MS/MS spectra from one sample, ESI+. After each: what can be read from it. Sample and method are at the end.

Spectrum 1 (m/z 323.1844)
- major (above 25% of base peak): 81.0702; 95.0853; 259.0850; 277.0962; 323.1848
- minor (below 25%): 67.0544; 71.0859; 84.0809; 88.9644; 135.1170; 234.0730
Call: Fragments with one fitting formula: 135.1170 C10H15+, 95.0853 C7H11+, 84.0809 C5H10N+, 81.0702 C6H9+, 71.0859 C5H11+, 67.0544 C5H7+. Elutes at 218 s.

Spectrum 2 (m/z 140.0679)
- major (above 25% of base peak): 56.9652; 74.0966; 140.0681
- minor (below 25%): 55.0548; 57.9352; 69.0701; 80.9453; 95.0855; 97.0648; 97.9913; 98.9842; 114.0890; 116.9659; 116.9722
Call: Best ion formula, uncertain: C5H11NNaO2+. This spectrum alone may not be enough to confirm it. Some main peaks are unassigned, so the spectrum may be mixed. Elutes at 219 s.

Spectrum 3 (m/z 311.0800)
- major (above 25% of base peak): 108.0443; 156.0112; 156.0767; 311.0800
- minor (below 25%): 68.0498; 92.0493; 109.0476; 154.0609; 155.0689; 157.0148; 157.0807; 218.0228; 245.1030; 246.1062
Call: Likely Sulfadimethoxine, COc1cc(NS(=O)(=O)c2ccc(N)cc2)nc(OC)n1 (C12H14N4O4S, [M+H]+). Class: Benzene and substituted derivatives. Confidence 0.79. Elutes at 219 s.
Possible structures for C12H14N4O4S [M+H]+ (probability): Sulfadimethoxine, COc1cc(NS(=O)(=O)c2ccc(N)cc2)nc(OC)n1 (0.79); sulphamoprine, COc1cc(OC)nc(NS(=O)(=O)c2ccc(N)cc2)n1 (0.09); Sulfadoxine, COc1ncnc(NS(=O)(=O)c2ccc(N)cc2)c1OC (0.05); none of these (0.07)
Annotated peaks: m/z 68.0498 C4H6N+; m/z 92.0493 C6H6N+; m/z 108.0443 C6H6NO+; m/z 154.0609 C6H8N3O2+; m/z 156.0112 C6H6NO2S+; m/z 156.0767 C6H10N3O2+; m/z 218.0228 C6H8N3O4S+ (loss of C6H7N); m/z 245.1030 C12H13N4O2+ (loss of H2O2S); m/z 311.0800 precursor

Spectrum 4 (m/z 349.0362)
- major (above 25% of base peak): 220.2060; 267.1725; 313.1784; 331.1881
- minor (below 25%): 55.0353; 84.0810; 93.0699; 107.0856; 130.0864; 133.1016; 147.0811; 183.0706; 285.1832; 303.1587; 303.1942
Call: The ion is C12H14KN4O4S+. This ion alone may not settle the call. Elutes at 220 s.

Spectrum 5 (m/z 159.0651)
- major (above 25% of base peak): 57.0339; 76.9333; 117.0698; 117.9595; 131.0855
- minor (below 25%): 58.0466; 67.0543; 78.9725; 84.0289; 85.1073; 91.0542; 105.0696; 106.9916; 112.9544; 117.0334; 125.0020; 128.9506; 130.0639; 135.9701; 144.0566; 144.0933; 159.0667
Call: Best ion formula, uncertain: C7H11O4+. A better scan would help confirm this. Elutes at 220 s.

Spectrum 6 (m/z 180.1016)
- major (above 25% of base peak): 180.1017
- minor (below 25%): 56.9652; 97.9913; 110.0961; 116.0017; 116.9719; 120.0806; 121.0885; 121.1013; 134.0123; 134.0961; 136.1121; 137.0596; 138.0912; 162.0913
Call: The ion is C10H14NO2+. Possibly formed in the source. Confidence 0.99. Elutes at 221 s.
Annotated peaks: m/z 110.0961 C7H12N+ (loss of C3H2O2); m/z 120.0806 C8H10N+ (loss of C2H4O2); m/z 121.0885 C8H11N+•; m/z 121.1013 C9H13+ (loss of CHNO2); m/z 134.0961 C9H12N+ (loss of CH2O2); m/z 136.1121 C9H14N+ (loss of CO2); m/z 137.0596 C8H9O2+ (loss of C2H5N); m/z 138.0912 C8H12NO+ (loss of C2H2O); m/z 162.0913 C10H12NO+ (loss of H2O); m/z 180.1017 precursor

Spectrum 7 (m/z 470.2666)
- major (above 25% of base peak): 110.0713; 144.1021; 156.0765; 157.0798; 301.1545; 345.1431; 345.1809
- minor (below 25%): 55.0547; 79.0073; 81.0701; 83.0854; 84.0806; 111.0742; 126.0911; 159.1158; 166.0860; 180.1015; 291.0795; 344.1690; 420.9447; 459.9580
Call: Fragments with one fitting formula: 156.0765 C6H10N3O2+, 144.1021 C7H14NO2+, 126.0911 C7H12NO+, 110.0713 C5H8N3+, 84.0806 C5H10N+, 83.0854 C6H11+, 81.0701 C6H9+, 55.0547 C4H7+. Elutes at 221 s.

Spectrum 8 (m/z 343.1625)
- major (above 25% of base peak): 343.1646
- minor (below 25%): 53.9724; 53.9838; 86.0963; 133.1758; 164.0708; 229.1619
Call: Best ion formula, uncertain: C17H24N2NaO4+. A better scan would help confirm this. Elutes at 221 s.

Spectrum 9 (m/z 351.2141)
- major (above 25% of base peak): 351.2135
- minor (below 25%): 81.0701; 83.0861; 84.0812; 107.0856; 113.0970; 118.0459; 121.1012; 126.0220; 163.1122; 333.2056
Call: Fragments with one fitting formula: 121.1012 C9H13+, 107.0856 C8H11+, 84.0812 C5H10N+, 83.0861 C6H11+, 81.0701 C6H9+. Elutes at 223 s.

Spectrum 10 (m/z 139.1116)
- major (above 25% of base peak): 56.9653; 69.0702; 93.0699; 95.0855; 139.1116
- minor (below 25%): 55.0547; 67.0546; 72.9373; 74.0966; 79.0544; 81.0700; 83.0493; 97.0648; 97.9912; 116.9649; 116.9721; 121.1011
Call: The ion is C9H15O+. Confidence 1.00. Elutes at 224 s.
Possible structures (probability): Trans,cis-2,6-Nonadienal, CCC=CCCC=CC=O as [M+H]+ (0.07); 4-Hydroxynonenal, CCCCCC(O)C=CC=O as [M+H-H2O]+ (0.05); 2-prop-2-enylcyclohexan-1-one, C=CCC1CCCCC1=O as [M+H]+ (0.03); none of these (0.85)
Annotated peaks: m/z 55.0547 C4H7+ (loss of C5H8O); m/z 67.0546 C5H7+ (loss of C4H8O); m/z 69.0702 C5H9+ (loss of C4H6O); m/z 79.0544 C6H7+ (loss of C3H8O); m/z 81.0700 C6H9+ (loss of C3H6O); m/z 83.0493 C5H7O+ (loss of C4H8); m/z 93.0699 C7H9+ (loss of C2H6O); m/z 95.0855 C7H11+ (loss of C2H4O); m/z 97.0648 C6H9O+ (loss of C3H6); m/z 121.1011 C9H13+ (loss of H2O); m/z 139.1116 precursor

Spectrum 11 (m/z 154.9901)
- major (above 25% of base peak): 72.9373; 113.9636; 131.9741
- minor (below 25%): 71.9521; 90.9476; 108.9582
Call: Likely inorganic or metal-containing ion. Confidence 0.80. Elutes at 224 s.

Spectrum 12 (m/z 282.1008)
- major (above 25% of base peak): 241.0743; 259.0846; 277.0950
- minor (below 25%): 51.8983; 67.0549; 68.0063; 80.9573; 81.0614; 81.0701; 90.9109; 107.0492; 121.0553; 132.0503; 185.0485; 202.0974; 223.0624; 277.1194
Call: Likely metal adduct ion. Confidence 0.75. Elutes at 225 s.

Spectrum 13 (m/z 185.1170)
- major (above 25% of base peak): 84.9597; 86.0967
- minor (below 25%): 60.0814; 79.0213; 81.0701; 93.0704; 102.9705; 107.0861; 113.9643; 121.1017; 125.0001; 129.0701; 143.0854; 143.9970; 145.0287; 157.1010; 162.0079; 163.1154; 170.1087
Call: Fragments with one fitting formula: 121.1017 C9H13+, 107.0861 C8H11+, 93.0704 C7H9+, 81.0701 C6H9+. Elutes at 225 s.

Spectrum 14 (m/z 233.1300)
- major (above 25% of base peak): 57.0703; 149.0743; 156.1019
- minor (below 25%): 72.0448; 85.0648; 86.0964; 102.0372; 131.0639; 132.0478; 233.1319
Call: Fragments with one fitting formula: 156.1019 C8H14NO2+, 86.0964 C5H12N+, 85.0648 C5H9O+, 72.0448 C3H6NO+, 57.0703 C4H9+. Elutes at 226 s.

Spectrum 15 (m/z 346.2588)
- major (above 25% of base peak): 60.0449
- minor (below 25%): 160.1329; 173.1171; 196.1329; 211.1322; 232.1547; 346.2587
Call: C18H36NO5+; most likely C18H35NO5 as [M+H]+. No structure assigned. A better scan would help confirm this. Confidence 0.83. Elutes at 227 s.
Annotated peaks: m/z 60.0449 C2H6NO+; m/z 160.1329 C8H18NO2+; m/z 173.1171 C9H17O3+; m/z 232.1547 C11H22NO4+; m/z 346.2587 precursor

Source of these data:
Organism or sample type: Mus musculus
MS platform: Q Exactive
Study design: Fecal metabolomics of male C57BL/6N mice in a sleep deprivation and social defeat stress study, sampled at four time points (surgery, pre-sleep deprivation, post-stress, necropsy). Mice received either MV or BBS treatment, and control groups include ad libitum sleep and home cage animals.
Material: stool
Treatment: MV
Extract: methanol-water (1:1)
Time: surgery
Strain: C57BL/6N
Latitude and longitude as deposited: 42.06 N, 87.67 W
Method: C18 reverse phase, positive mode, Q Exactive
Sleep: sleep deprivation
Project: ONR Primary - Stool
Tags: sleep, GNPS, ONR, Stool, Metabolomics
Accession: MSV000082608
